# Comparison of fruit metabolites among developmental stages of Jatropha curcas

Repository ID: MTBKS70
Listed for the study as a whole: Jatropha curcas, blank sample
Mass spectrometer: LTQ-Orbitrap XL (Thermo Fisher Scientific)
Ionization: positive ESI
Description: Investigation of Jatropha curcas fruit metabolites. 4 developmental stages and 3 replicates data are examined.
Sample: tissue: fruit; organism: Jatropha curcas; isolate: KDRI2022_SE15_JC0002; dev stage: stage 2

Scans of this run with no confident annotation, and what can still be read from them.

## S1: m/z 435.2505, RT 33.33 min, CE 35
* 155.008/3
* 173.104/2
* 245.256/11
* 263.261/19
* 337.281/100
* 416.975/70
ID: Ion formula probably C21H40O7P+. A better scan would help confirm this. Much of the strong signal is not assigned to this ion.

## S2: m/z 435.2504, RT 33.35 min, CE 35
* 155.072/2
* 173.064/2
* 245.262/9
* 263.322/19
* 337.271/100 "C21H37O3+ (loss of H3PO4)"
* 360.984/1
* 417.000/68
ID: Likely the lipid LPA 18:2 (C21H39O7P, [M+H]+). A better scan would help confirm this. Confidence 0.71.

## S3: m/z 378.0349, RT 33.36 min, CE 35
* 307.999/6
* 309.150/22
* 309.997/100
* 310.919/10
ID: Likely inorganic or metal-containing ion. A better scan would help confirm this. Confidence 0.78.

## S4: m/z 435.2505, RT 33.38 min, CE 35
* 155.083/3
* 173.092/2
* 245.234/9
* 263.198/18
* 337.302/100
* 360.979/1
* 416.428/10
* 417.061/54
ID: Ion formula probably C21H40O7P+. A better scan would help confirm this. Much of the strong signal is not assigned to this ion.

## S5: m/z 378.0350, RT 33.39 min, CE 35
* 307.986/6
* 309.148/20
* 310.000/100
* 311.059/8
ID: Likely inorganic or metal-containing ion. A better scan would help confirm this. Confidence 0.78.

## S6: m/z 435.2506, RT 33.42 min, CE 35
* 155.016/3
* 173.060/2
* 245.205/10
* 263.227/19
* 337.251/100 "C17H38O4P+ (loss of C4H2O3)"
* 416.500/15
* 417.115/56
ID: Likely the lipid LPA 18:2 (C21H39O7P, [M+H]+). A better scan would help confirm this. Confidence 0.71.

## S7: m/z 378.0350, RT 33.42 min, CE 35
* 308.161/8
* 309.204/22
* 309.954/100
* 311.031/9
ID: Likely inorganic or metal-containing ion. A better scan would help confirm this. Confidence 0.78.

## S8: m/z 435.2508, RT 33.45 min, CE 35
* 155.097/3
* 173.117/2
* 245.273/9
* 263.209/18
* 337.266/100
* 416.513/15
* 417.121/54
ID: Ion formula probably C21H40O7P+. Much of the strong signal is not assigned to this ion.

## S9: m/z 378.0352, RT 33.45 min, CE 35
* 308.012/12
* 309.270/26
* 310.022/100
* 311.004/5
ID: Likely inorganic or metal-containing ion. A better scan would help confirm this. Confidence 0.78.

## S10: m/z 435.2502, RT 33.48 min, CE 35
* 155.035/3
* 173.039/3
* 245.311/9
* 263.260/17
* 319.309/1
* 337.251/100 "C17H38O4P+ (loss of C4H2O3)"
* 416.478/12
* 417.121/54
ID: Likely the lipid LPA 18:2 (C21H39O7P, [M+H]+). A better scan would help confirm this. Confidence 0.71.

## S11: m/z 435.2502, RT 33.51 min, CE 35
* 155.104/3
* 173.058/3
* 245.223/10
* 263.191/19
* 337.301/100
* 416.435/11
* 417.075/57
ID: Ion formula probably C21H40O7P+. A better scan would help confirm this. Much of the strong signal is not assigned to this ion.

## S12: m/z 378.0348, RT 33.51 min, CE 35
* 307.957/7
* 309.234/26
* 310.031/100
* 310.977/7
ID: Likely inorganic or metal-containing ion. A better scan would help confirm this. Confidence 0.78.

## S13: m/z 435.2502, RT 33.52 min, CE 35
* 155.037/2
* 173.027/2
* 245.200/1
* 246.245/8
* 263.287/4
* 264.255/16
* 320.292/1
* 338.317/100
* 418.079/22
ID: Ion formula probably C21H40O7P+. A better scan would help confirm this. Much of the strong signal is not assigned to this ion.

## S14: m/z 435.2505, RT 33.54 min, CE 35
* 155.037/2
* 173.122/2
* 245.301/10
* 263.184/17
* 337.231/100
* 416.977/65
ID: Likely the lipid LPA 18:2 (C21H39O7P, [M+H]+). A better scan would help confirm this. Confidence 0.71.

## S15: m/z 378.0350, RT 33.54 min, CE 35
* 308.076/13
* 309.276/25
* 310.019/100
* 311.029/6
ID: Likely inorganic or metal-containing ion. A better scan would help confirm this. Confidence 0.78.
